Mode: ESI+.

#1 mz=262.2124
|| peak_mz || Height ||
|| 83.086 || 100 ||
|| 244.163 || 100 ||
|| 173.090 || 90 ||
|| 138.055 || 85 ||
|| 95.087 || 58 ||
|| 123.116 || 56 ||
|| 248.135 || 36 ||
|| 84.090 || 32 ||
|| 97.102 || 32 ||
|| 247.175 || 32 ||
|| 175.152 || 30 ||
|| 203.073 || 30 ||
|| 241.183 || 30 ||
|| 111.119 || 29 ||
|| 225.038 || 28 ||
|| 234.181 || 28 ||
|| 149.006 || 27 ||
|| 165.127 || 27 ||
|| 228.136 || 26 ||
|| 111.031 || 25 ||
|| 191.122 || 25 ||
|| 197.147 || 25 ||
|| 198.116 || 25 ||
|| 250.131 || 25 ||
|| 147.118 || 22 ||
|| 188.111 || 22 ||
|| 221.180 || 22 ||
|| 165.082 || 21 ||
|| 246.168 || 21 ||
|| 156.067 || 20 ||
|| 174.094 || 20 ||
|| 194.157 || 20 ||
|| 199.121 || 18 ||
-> Precursor loses C2H4 to 234.181. Low-mass fragments fit 83.086 C6H11+. Formula: undetermined. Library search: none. Retention 6.1 min.

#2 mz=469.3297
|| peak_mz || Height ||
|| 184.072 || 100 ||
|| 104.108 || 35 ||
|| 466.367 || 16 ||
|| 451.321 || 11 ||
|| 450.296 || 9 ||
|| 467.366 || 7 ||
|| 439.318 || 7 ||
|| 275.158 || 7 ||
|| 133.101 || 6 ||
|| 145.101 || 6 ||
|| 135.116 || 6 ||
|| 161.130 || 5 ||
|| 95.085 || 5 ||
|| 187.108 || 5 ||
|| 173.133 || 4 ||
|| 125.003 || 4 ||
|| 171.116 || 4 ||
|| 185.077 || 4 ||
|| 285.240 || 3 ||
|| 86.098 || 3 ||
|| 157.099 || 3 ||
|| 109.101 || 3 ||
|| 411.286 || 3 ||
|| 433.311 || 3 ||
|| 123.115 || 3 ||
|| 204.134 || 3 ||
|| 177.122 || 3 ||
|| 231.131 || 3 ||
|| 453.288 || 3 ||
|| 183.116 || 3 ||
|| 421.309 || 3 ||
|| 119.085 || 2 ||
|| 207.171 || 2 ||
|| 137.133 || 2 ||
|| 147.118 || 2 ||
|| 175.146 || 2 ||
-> Precursor loses H2O to 451.321. Low-mass fragments fit 145.101 C11H13+, 135.116 C10H15+, 133.101 C10H13+. Formula: undetermined. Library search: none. Retention 6.8 min.

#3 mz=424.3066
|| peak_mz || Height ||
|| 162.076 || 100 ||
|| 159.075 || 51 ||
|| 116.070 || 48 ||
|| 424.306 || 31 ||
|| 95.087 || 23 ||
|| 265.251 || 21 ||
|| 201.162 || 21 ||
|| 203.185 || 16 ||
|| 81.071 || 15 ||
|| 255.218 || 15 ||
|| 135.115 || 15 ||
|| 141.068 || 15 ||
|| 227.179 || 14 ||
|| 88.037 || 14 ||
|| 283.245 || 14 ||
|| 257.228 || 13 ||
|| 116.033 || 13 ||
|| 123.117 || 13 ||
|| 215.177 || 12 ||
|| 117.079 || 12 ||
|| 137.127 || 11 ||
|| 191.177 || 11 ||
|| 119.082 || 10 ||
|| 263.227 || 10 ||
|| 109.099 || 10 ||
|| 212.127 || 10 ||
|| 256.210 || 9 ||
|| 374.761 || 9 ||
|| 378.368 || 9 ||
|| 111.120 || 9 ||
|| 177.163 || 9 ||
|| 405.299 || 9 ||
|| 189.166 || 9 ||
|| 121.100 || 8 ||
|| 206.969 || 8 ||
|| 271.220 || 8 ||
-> Low-mass fragments fit 123.117 C9H15+, 116.070 C5H10NO2+, 116.033 C4H6NO3+, 81.071 C6H9+. Formula: undetermined. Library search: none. Retention 9.3 min.

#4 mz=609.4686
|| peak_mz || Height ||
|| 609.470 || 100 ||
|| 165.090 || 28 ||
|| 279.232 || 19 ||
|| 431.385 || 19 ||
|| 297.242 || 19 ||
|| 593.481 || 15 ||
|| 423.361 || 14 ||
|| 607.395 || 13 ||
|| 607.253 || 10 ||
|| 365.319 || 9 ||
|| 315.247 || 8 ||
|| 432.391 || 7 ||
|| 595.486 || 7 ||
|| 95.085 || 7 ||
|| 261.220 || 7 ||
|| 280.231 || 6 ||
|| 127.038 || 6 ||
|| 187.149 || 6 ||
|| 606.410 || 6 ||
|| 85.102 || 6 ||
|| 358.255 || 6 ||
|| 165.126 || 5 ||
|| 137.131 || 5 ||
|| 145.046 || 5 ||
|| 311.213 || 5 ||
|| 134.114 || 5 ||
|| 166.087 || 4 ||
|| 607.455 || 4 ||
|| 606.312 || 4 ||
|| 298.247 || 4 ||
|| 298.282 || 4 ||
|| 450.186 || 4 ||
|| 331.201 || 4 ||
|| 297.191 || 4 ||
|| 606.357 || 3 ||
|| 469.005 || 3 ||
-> Low-mass fragments fit 95.085 C7H11+, 85.102 C6H13+. Formula: undetermined. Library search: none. Retention 9.5 min.

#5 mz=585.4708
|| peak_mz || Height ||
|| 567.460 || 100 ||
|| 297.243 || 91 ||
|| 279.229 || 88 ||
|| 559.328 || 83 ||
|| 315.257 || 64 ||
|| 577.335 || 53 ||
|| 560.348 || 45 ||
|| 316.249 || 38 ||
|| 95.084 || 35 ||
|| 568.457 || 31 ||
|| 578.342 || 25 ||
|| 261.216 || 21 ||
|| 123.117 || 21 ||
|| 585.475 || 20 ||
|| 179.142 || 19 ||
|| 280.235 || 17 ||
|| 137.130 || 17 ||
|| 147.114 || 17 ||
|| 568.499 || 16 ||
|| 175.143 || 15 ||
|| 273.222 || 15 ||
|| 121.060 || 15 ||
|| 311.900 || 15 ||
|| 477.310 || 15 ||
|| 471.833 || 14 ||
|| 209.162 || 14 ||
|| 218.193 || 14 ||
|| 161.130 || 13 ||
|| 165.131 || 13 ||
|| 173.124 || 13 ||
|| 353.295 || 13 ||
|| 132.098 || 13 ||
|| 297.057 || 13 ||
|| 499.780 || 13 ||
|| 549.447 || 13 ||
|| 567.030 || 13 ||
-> Ion formula probably C34H65O7+. Some main peaks are unassigned, so the spectrum may be mixed. Retention 9.0 min.

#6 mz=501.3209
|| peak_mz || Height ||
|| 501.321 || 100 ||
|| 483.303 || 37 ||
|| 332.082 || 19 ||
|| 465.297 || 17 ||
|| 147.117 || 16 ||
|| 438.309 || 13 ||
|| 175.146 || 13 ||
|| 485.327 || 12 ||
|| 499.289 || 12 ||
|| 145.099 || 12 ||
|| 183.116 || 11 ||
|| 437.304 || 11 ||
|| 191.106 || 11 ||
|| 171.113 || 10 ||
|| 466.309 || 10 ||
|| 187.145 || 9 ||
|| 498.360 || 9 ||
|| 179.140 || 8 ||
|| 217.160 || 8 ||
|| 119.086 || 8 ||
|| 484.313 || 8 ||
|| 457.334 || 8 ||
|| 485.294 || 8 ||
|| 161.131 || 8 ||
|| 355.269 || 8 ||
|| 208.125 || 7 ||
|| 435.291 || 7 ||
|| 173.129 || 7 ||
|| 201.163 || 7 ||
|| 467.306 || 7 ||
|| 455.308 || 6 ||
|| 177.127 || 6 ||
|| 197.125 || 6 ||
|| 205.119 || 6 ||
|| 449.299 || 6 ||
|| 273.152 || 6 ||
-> Ion formula probably C30H45O6+. Retention 5.1 min.

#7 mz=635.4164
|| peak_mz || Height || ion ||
|| 437.343 || 100 || C23H49O7+ ||
|| 455.347 || 58 || C30H47O3+ ||
|| 191.177 || 29 || C14H23+ ||
|| 187.153 || 28 ||  ||
|| 411.361 || 22 || C29H47O+ ||
|| 409.350 || 20 ||  ||
|| 632.425 || 16 ||  ||
|| 247.176 || 16 ||  ||
|| 632.362 || 14 ||  ||
|| 201.159 || 13 ||  ||
|| 119.085 || 13 || C9H11+ ||
|| 456.340 || 13 ||  ||
|| 186.087 || 13 ||  ||
|| 275.197 || 12 || C18H27O2+ ||
|| 203.176 || 12 ||  ||
|| 217.193 || 12 || C16H25+ ||
|| 229.195 || 11 || C17H25+ ||
|| 620.367 || 11 ||  ||
|| 159.113 || 11 ||  ||
|| 586.308 || 10 ||  ||
|| 196.127 || 10 ||  ||
|| 391.338 || 9 || C22H47O5+ ||
|| 333.162 || 9 || C26H21+ ||
|| 410.337 || 9 ||  ||
|| 557.697 || 9 ||  ||
|| 618.333 || 9 ||  ||
|| 246.136 || 9 ||  ||
|| 610.328 || 9 ||  ||
|| 614.393 || 9 ||  ||
|| 135.109 || 9 ||  ||
|| 220.187 || 9 ||  ||
|| 324.149 || 9 ||  ||
|| 327.190 || 9 ||  ||
|| 633.907 || 9 ||  ||
|| 208.084 || 8 ||  ||
|| 208.107 || 8 ||  ||
-> Ion formula probably C36H59O9+. (p = 0.58). Retention 6.0 min.

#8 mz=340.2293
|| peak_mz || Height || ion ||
|| 136.041 || 100 || C4H10NO2S+ ||
|| 81.069 || 54 || C6H9+ ||
|| 95.089 || 38 ||  ||
|| 265.162 || 29 || C16H25OS+ ||
|| 338.235 || 28 ||  ||
|| 121.098 || 25 ||  ||
|| 137.130 || 24 ||  ||
|| 155.069 || 22 ||  ||
|| 107.085 || 21 || C8H11+ ||
|| 104.107 || 20 || C5H14NO+ ||
|| 123.116 || 18 || C9H15+ ||
|| 274.166 || 18 ||  ||
|| 205.194 || 16 || C15H25+ ||
|| 241.206 || 13 ||  ||
|| 246.131 || 13 ||  ||
|| 238.143 || 12 ||  ||
|| 320.156 || 12 ||  ||
|| 306.680 || 11 ||  ||
|| 315.164 || 11 ||  ||
|| 161.134 || 11 ||  ||
|| 225.207 || 11 ||  ||
|| 198.059 || 11 || C9H12NO2S+ ||
|| 315.695 || 11 ||  ||
|| 225.185 || 10 || C14H25O2+ ||
|| 181.026 || 10 ||  ||
|| 309.674 || 10 ||  ||
|| 83.073 || 10 ||  ||
|| 185.063 || 10 || C9H13O2S+ ||
|| 79.056 || 9 ||  ||
|| 195.146 || 9 ||  ||
|| 215.992 || 9 ||  ||
|| 277.227 || 9 ||  ||
|| 82.064 || 9 || C5H8N+ ||
|| 147.114 || 9 ||  ||
|| 166.058 || 9 ||  ||
|| 197.133 || 9 ||  ||
-> Ion formula probably C19H34NO2S+. (p = 0.83). Retention 6.8 min.
Candidates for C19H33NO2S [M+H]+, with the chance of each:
- S-[(2E,6E)-farnesyl]-cysteine methyl ester, COC(=O)C(N)CSCC=C(C)CCC=C(C)CCC=C(C)C 0.29
- COCCNC(=S)OCC=C(C)CCC=C(C)CCC=C(C)C 0.06
- CC(C)=CCCC(C)=CCCC(C)=CCSCCC(N)C(=O)O 0.04
- not listed 0.61

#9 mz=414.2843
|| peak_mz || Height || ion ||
|| 119.086 || 100 || C9H11+ ||
|| 134.042 || 88 ||  ||
|| 396.274 || 37 || C22H38NO5+ ||
|| 135.079 || 23 || C9H11O+ ||
|| 412.315 || 19 ||  ||
|| 398.289 || 14 ||  ||
|| 88.042 || 13 ||  ||
|| 397.277 || 12 ||  ||
|| 116.033 || 11 || C4H6NO3+ ||
|| 412.264 || 10 ||  ||
|| 157.100 || 10 || C12H13+ ||
|| 81.073 || 10 ||  ||
|| 85.028 || 10 || C4H5O2+ ||
|| 399.303 || 10 ||  ||
|| 107.085 || 9 || C8H11+ ||
|| 357.196 || 8 ||  ||
|| 231.025 || 8 ||  ||
|| 393.686 || 8 ||  ||
|| 110.108 || 7 ||  ||
|| 145.101 || 7 || C11H13+ ||
|| 147.066 || 7 || C6H11O4+ ||
|| 84.079 || 7 || C5H10N+ ||
|| 166.103 || 7 ||  ||
|| 349.231 || 7 ||  ||
|| 379.279 || 7 ||  ||
|| 263.240 || 6 ||  ||
|| 205.166 || 6 ||  ||
|| 238.172 || 6 ||  ||
|| 163.085 || 6 ||  ||
|| 260.174 || 6 ||  ||
|| 282.247 || 6 ||  ||
|| 263.212 || 6 ||  ||
|| 308.193 || 6 ||  ||
|| 120.090 || 5 ||  ||
|| 129.136 || 5 ||  ||
|| 145.138 || 5 ||  ||
-> Ion formula probably C22H40NO6+. (p = 0.63). Retention 6.7 min.

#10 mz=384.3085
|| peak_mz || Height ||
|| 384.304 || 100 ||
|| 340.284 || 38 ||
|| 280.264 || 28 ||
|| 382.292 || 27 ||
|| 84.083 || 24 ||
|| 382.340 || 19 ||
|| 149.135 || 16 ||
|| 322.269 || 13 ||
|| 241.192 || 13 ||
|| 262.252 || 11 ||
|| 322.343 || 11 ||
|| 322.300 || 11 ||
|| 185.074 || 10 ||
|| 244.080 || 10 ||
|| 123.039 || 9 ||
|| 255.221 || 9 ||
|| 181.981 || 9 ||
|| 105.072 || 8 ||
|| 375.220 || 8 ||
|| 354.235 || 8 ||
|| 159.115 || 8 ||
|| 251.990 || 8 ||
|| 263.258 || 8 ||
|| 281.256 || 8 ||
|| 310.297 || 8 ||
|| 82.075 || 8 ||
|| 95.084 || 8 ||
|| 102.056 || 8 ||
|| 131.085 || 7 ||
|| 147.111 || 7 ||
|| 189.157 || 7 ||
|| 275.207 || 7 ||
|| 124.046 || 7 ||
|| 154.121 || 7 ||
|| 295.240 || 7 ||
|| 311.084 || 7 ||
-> Low-mass fragments fit 147.111 C6H15N2O2+, 131.085 C10H11+, 102.056 C4H8NO2+. Formula: undetermined. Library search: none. Retention 7.5 min.

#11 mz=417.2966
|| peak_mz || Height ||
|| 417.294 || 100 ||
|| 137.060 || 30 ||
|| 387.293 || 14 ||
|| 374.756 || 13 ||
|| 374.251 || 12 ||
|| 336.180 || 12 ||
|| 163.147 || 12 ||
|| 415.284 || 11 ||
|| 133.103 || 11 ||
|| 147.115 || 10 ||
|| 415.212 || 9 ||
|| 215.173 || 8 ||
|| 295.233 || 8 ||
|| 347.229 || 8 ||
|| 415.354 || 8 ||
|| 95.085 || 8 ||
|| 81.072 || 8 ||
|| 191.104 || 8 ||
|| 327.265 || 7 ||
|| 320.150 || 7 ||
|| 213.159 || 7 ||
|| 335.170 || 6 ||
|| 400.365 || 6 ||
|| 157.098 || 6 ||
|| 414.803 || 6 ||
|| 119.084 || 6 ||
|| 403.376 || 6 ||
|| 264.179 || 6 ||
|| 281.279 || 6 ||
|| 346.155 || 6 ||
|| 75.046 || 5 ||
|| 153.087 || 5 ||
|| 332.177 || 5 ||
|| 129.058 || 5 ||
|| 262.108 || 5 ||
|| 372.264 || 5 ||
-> Low-mass fragments fit 95.085 C7H11+. Formula: undetermined. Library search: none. Retention 9.1 min.

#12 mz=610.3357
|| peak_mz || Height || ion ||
|| 610.337 || 100 || C28H53NO11P+ precursor ||
|| 337.273 || 73 || C21H37O3+ ||
|| 556.306 || 27 ||  ||
|| 158.082 || 25 ||  ||
|| 176.090 || 17 || C7H14NO4+ ||
|| 220.036 || 16 || C7H11NO5P+ ||
|| 140.071 || 15 || C7H10NO2+ ||
|| 338.276 || 14 ||  ||
|| 122.061 || 13 ||  ||
|| 557.304 || 10 || C25H50O11P+ ||
|| 538.289 || 9 || C28H45NO7P+ ||
|| 159.083 || 8 ||  ||
|| 592.322 || 8 || C28H51NO10P+ ||
|| 294.071 || 7 || C10H17NO7P+ ||
|| 177.092 || 7 ||  ||
|| 353.300 || 6 ||  ||
|| 565.359 || 6 ||  ||
|| 339.278 || 6 ||  ||
|| 607.284 || 6 ||  ||
|| 593.365 || 6 ||  ||
|| 194.103 || 5 || C7H16NO5+ ||
|| 184.072 || 5 || C5H15NO4P+ ||
|| 426.300 || 5 || C27H40NO3+ ||
|| 118.086 || 5 || C5H12NO2+ ||
|| 608.368 || 5 ||  ||
|| 153.104 || 4 ||  ||
|| 155.009 || 4 || C3H8O5P+ ||
|| 606.422 || 4 ||  ||
|| 198.108 || 4 ||  ||
|| 213.163 || 4 || C16H21+ ||
|| 441.321 || 4 || C25H45O6+ ||
|| 478.297 || 4 ||  ||
|| 539.291 || 4 ||  ||
|| 182.049 || 4 ||  ||
|| 273.110 || 4 ||  ||
|| 306.917 || 4 ||  ||
-> Ion formula probably C28H53NO11P+. (p = 0.66). Retention 7.2 min.

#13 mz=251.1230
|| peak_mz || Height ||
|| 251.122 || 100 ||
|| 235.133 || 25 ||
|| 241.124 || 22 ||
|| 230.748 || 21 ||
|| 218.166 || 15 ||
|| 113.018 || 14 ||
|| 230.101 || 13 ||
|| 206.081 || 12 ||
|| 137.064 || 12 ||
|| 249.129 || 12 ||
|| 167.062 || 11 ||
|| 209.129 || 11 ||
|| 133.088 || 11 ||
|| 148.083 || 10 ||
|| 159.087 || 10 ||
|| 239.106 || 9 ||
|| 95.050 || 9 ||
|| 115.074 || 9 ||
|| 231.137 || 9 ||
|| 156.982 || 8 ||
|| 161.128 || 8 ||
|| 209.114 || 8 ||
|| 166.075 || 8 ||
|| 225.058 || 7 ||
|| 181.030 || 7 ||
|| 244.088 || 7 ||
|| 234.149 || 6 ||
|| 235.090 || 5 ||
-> Ion formula probably C12H20NaO4+. A better scan would help confirm this. Some main peaks are unassigned, so the spectrum may be mixed. Retention 4.4 min.

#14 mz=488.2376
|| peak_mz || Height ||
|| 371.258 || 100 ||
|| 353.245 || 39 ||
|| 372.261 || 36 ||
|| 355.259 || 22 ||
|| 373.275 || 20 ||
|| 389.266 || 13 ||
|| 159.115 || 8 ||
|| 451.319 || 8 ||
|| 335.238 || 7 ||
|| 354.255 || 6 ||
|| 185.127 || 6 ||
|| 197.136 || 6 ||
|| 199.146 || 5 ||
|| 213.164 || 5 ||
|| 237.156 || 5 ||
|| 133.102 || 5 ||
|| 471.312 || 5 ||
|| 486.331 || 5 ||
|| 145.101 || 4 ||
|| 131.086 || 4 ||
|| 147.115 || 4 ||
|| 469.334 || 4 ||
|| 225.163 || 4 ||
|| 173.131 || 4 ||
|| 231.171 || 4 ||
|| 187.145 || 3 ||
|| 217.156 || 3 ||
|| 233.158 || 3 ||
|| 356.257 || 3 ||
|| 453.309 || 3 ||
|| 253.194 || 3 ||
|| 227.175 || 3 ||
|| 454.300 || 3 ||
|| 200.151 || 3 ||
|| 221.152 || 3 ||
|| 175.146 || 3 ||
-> Ion formula probably C24H39O8S+. The selected precursor is its M+1 isotope peak. Retention 4.8 min.

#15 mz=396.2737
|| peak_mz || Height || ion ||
|| 134.044 || 100 || C4H8NO4+ ||
|| 396.273 || 23 || C22H38NO5+ precursor ||
|| 263.237 || 11 || C18H31O+ ||
|| 88.039 || 10 || C3H6NO2+ ||
|| 116.035 || 5 || C4H6NO3+ ||
|| 245.228 || 5 ||  ||
|| 135.049 || 4 ||  ||
|| 81.071 || 4 ||  ||
|| 378.263 || 3 ||  ||
|| 95.086 || 3 ||  ||
-> A weak lead: FA 18:2 amide of aspartic acid, C22H37NO5, [M+H]+. (p = 0.61). Retention 8.2 min.

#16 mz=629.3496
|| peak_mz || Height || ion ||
|| 629.350 || 100 || C30H54NaO12+ precursor ||
|| 427.230 || 12 ||  ||
|| 225.109 || 10 ||  ||
|| 428.232 || 2 ||  ||
|| 357.150 || 2 ||  ||
|| 226.111 || 1 ||  ||
|| 559.267 || 1 || C25H44NaO12+ ||
|| 365.234 || 1 ||  ||
|| 388.245 || 1 ||  ||
-> Ion formula probably C30H54NaO12+. (p = 0.76). Retention 6.9 min.

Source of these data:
Organism or sample type: Mus musculus
Instrument: maXis
Preparation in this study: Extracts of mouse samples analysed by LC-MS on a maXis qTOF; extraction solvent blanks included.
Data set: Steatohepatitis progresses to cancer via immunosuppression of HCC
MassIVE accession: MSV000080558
